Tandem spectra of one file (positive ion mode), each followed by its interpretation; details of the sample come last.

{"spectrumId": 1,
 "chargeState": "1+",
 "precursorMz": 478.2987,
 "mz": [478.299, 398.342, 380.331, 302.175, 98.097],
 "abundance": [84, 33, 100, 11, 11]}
Best ion formula, uncertain: C27H44NO4S+. RT 6.2 min.

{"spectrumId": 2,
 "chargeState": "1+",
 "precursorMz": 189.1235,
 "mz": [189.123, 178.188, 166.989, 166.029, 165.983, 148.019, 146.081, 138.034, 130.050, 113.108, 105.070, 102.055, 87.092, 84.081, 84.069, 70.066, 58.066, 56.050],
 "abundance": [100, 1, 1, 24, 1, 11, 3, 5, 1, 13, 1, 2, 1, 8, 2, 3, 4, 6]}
Likely formula C8H16N2O3 ([M+H]+, ion C8H17N2O3+). RT 6.2 min.

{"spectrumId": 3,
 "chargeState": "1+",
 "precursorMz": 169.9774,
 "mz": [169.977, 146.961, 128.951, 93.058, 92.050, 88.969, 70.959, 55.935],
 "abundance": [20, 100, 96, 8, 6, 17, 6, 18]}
Reads as inorganic or metal-containing ion. Confidence 0.80. RT 6.2 min.

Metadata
Species: Homo sapiens
Study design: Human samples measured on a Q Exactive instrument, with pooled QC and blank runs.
Run details: method: Q Exactive
Study: data grenoble-08-06-2020-blabla
Tags: chu
